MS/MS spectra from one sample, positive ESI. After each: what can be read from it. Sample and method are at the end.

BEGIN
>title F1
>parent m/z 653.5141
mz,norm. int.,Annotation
123.1167,8,C9H15+
133.1022,12,
135.1164,8,C10H15+
147.1164,9,C11H15+
161.1338,10,
175.1471,42,C13H19+
177.1644,18,C13H21+
187.1465,13,
189.1644,100,C14H21+
190.1688,14,
191.1811,12,
199.1502,12,
213.1658,10,
215.1418,10,C15H19O+
217.1590,39,C15H21O+
235.1689,31,C15H23O2+
253.1958,17,C19H25+
261.1466,8,
271.2049,29,C19H27O+
317.2106,23,C20H29O3+
389.3212,8,C29H41+
407.3282,16,
408.3351,11,
423.3608,25,C30H47O+
435.3277,12,
607.5019,9,
650.4713,17,
653.5115,94,C42H69O5+ precursor
END
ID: [M+H]+ of C42H68O5; a weak lead is CCCCCCCCCCCC(=O)OC1CCC2(C)C(CCC3(C)C2C(=O)C=C2C4CC(C)(C(=O)O)CCC4(C)CCC23C)C1(C)C or something close to it. Class: Prenol lipids. Confidence 0.50. RT = 559 s.
Chance of each structure for C42H68O5 [M+H]+: 0.24 CCCCCCCCCCCC(=O)OC1CCC2(C)C(CCC3(C)C2C(=O)C=C2C4CC(C)(C(=O)O)CCC4(C)CCC23C)C1(C)C; 0.04 CCCCCCCCCCCC(=O)OC1CCC2(C)C(CCC3(C)C2C(=O)C=C2C4CC(C)(C)CCC4(C(=O)O)CCC23C)C1(C)C (in silico); 0.72 something else

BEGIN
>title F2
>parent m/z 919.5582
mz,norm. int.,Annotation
515.2454,15,C33H31N4O2+
519.2406,16,C32H31N4O3+
520.2479,49,C34H34NO4+
521.2476,26,
538.2138,14,
547.2576,13,C35H35N2O4+
551.2644,29,
552.2659,16,C39H36O3+•
575.2639,68,
576.2680,32,
591.2595,35,C35H35N4O5+
592.2693,14,C37H38NO6+
593.2742,26,C35H37N4O5+
606.2838,38,C38H40NO6+
607.2739,26,C32H39N4O8+
609.2685,22,C35H37N4O6+
624.2582,14,C37H38NO8+
625.2611,17,
661.3015,63,C39H41N4O6+
662.3078,33,C41H44NO7+
675.3141,14,C40H43N4O6+
901.5468,26,C55H73N4O7+ loss of H2O
902.5565,13,C55H74N4O7+•
915.6111,31,
916.6097,34,
917.5605,21,
917.6066,25,
919.5594,100,C55H75N4O8+ precursor
END
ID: Tentative composition C55H75N4O8+. Confidence 0.61. RT = 559 s

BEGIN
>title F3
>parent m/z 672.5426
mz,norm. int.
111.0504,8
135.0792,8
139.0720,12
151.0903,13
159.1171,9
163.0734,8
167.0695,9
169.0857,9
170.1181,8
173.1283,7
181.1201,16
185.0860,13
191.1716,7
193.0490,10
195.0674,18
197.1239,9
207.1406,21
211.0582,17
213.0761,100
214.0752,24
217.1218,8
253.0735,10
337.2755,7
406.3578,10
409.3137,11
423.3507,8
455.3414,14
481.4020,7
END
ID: Small ions: 170.1181 C9H16NO2+, 159.1171 C12H15+. RT = 560 s

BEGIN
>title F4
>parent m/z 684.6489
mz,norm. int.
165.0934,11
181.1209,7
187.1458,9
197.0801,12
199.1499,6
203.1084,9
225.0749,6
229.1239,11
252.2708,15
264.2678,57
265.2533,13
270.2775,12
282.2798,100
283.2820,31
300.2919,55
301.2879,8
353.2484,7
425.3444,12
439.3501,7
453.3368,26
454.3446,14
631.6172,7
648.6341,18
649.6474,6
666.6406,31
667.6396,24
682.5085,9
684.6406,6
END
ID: Composition C42H86NO5+; not identified further. This scan alone may not settle the call. RT = 561 s

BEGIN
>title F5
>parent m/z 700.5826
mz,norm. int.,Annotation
97.1011,7,C7H13+
106.0499,13,C3H8NO3+
109.1020,6,C8H13+
137.1323,7,C10H17+
145.0604,40,C5H9N2O3+
163.0707,18,C5H11N2O4+
233.2298,18,
234.2297,6,
251.2359,43,C17H31O+
252.2425,6,C15H30N3+
254.2538,5,
280.2629,54,C18H34NO+
281.2641,6,
298.2759,10,
299.2774,5,
308.2592,100,C19H34NO2+
309.2604,20,
326.2671,36,C19H36NO3+
327.2691,7,
330.2634,12,C18H36NO4+
395.2896,35,
396.2957,12,
413.3004,36,C22H41N2O5+
414.3042,9,
427.2556,4,
457.2646,6,
637.5157,11,C37H69N2O6+ loss of C2H9NO
669.4739,10,
END
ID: C39H78N3O7+; most likely C39H74N2O7 as [M+NH4]+. No structure assigned. Class: Carboxylic acids and derivatives. Confidence 0.98. RT = 563 s.
Chance of each structure for C39H74N2O7 [M+NH4]+: 0.28 CC(C)CCCCCCCCCCCCCC(=O)OC(CCCCCCCCCCCC(C)C)CC(=O)NCC(=O)NC(CO)C(=O)O; 0.11 CCCCCCCCCCCCCCCCC(=O)OC(CCCCCCCC)CCCCCCCC(=O)NCC(=O)NC(CO)C(=O)O; 0.61 something else

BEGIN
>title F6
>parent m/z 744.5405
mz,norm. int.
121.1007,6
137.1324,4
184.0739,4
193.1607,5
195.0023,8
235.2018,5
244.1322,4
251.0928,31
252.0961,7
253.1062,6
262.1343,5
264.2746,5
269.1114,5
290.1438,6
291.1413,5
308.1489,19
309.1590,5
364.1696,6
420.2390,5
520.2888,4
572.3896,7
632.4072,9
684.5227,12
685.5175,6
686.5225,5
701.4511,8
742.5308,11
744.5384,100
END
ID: Small ions: 137.1324 C10H17+, 121.1007 C9H13+. RT = 565 s

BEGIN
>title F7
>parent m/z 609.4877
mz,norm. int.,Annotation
111.0448,15,C6H7O2+
112.0484,3,
125.0593,4,C7H9O2+
135.1148,6,
139.0739,4,
145.1002,2,
149.0934,3,
153.1277,3,
163.1112,8,C11H15O+
165.0904,100,C10H13O2+
166.0949,11,
175.0747,6,C11H11O2+
175.1138,4,
177.0914,5,C11H13O2+
181.1222,36,C11H17O2+
182.1257,5,
189.0920,3,
191.1065,5,C12H15O2+
199.1156,3,
203.1071,10,C13H15O2+
204.1082,3,
205.1218,5,C13H17O2+
217.1240,14,
310.3071,3,
427.3557,3,
429.3693,3,
END
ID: Tentative composition C40H65O4+. Confidence 0.81. RT = 574 s

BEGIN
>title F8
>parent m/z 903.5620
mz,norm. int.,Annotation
159.1186,4,
515.2386,6,C30H33N3O5+•
531.2252,4,
533.2531,18,
547.2279,19,
549.2444,4,
575.2642,9,C35H35N4O4+
576.2800,6,C33H40N2O7+•
579.2206,4,C33H31N4O6+
591.2552,6,
592.2667,13,C37H38NO6+
593.2718,37,
594.2758,12,
607.2543,18,C35H35N4O6+
608.2637,13,C37H38NO7+
609.2626,10,
610.2652,5,C36H38N2O7+•
625.2626,4,C35H37N4O7+
797.5343,5,
825.5331,5,C53H69N4O4+ loss of C2H6O3
826.5400,8,
867.5626,5,
884.5612,5,
885.5474,46,C55H73N4O6+ loss of H2O
886.5585,39,C55H74N4O6+•
887.5654,12,
901.5475,22,
903.5614,100,C55H75N4O7+ precursor
END
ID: C55H75N4O7+; most likely C55H74N4O7 as [M+H]+. No structure assigned. Confidence 0.78. RT = 575 s

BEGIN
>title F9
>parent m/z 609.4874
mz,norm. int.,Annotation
95.0852,4,
111.0444,5,C6H7O2+
125.0608,3,
131.0878,5,
135.1169,5,C10H15+
139.0739,4,
153.1246,6,
163.1109,4,
165.0909,100,C10H13O2+
166.0967,11,
175.1463,3,
177.0857,5,
181.1227,28,C11H17O2+
182.1289,3,
189.0890,4,
199.1135,5,
201.1697,3,
203.1051,17,
203.1769,4,
204.0510,3,
205.1211,5,C13H17O2+
217.1190,13,
257.1590,3,
310.3078,4,
323.3063,4,
377.3341,3,
430.3695,3,
609.4884,4,C40H65O4+ precursor
END
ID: Tentative composition C40H65O4+. This scan alone may not settle the call. Confidence 0.81. RT = 576 s

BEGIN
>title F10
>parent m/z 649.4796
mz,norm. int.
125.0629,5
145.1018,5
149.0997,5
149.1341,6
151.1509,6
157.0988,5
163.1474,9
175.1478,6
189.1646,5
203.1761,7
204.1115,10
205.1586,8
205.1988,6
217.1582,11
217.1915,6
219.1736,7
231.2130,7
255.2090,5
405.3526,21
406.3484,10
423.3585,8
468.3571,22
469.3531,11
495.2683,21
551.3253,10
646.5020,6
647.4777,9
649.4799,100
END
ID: Small ions: 163.1474 C12H19+, 145.1018 C11H13+. RT = 576 s

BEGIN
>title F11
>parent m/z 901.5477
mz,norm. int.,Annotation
460.2209,9,C27H30N3O4+
492.2581,6,
519.2348,8,C31H35O7+
520.2475,24,C34H34NO4+
521.2521,10,
533.2545,38,
534.2639,15,C35H36NO4+
548.2784,17,C36H38NO4+
549.2738,13,C35H37N2O4+
591.2595,15,C35H35N4O5+
592.2678,34,C37H38NO6+
593.2730,100,C35H37N4O5+
594.2765,34,
595.2773,10,
757.4256,9,C53H57O4+
758.4243,7,
814.5012,10,C53H68NO6+ loss of C2H5N3O
825.5330,7,C53H69N4O4+ loss of C2H4O3
843.5178,6,
867.5319,7,
869.5256,26,
870.5136,12,
871.5223,9,
883.5422,16,
884.5273,13,
885.5403,30,
886.5441,13,
901.5435,68,C55H73N4O7+ precursor
END
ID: Tentative composition C55H73N4O7+. This scan alone may not settle the call. Confidence 0.82. RT = 584 s

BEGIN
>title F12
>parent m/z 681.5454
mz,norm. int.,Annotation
123.1172,8,C9H15+
133.1048,8,
135.1148,14,
137.1329,11,C10H17+
147.1193,10,
161.1323,11,C12H17+
173.1313,11,C13H17+
175.1496,33,
177.1648,14,
189.1633,73,C14H21+
190.1651,22,
207.1734,15,C14H23O+
217.1592,50,C15H21O+
235.1709,35,
236.1735,8,
261.1487,9,C16H21O3+
267.2156,9,
271.2067,35,C19H27O+
317.2100,10,C20H29O3+
318.2139,12,
407.3264,11,
423.3584,11,
435.3264,20,C30H43O2+
453.3322,20,
455.3462,8,
635.5350,17,
679.4830,8,
681.5434,100,C44H73O5+ precursor
END
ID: [M+H]+ of C44H72O5; a weak lead is CCCCCCCCCCCCCC(=O)OC1CCC2(C)C(CCC3(C)C2C(=O)C=C2C4CC(C)(C(=O)O)CCC4(C)CCC23C)C1(C)C or something close to it. Class: Prenol lipids. Confidence 0.50. RT = 589 s.
Chance of each structure for C44H72O5 [M+H]+: 0.19 CCCCCCCCCCCCCC(=O)OC1CCC2(C)C(CCC3(C)C2C(=O)C=C2C4CC(C)(C(=O)O)CCC4(C)CCC23C)C1(C)C; 0.81 something else

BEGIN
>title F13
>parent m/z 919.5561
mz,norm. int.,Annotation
493.2671,10,
520.2399,32,
536.2525,8,C33H34N3O4+
591.2554,28,C32H37N3O8+•
593.2701,17,C32H39N3O8+•
594.2737,7,
595.2583,11,C36H37NO7+•
596.2608,8,C36H38NO7+
606.2795,14,C33H40N3O8+
607.2579,11,C37H37NO7+•
608.2717,8,
609.2594,13,C36H37N2O7+
623.2472,15,C35H35N4O7+
635.2977,11,C40H43O7+
636.2905,8,
638.2736,18,C38H40NO8+
639.2629,8,
641.2865,7,C37H41N2O8+
691.3120,100,C40H43N4O7+
692.3111,40,C41H44N2O8+•
693.3124,12,
701.3296,10,
745.3589,9,
901.5427,25,C55H73N4O7+ loss of H2O
902.5479,15,
903.5641,10,
917.5526,19,
919.5581,60,
END
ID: Tentative composition C55H75N4O8+. This scan alone may not settle the call. Confidence 0.82. RT = 590 s

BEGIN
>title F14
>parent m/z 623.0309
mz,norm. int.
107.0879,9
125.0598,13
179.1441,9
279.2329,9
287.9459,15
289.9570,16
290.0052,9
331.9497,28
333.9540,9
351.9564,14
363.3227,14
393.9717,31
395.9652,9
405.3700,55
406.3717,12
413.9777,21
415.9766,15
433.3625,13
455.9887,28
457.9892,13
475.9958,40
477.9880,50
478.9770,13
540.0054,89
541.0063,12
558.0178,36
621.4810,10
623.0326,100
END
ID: Small ions: 125.0598 C7H9O2+. RT = 592 s

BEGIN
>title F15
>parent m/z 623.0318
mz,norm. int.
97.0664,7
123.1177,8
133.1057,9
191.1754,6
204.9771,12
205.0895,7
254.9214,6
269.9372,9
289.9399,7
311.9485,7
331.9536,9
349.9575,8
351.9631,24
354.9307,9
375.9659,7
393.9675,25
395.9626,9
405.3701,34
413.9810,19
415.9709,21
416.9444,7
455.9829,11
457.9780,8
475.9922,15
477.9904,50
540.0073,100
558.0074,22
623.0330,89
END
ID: No confident match or formula. RT = 595 s

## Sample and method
Source: Atta texana
Mass spectrometer: maXis
Study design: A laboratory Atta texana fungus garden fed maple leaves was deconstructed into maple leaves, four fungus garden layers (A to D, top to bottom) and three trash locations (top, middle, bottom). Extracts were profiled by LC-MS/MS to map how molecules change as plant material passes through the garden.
Sample: material: ant trash material; setting: trash location TB; method: C18 reversed phase LC, maXis Q-TOF, ESI positive; extract: dichloromethane-methanol (2:1)
Study: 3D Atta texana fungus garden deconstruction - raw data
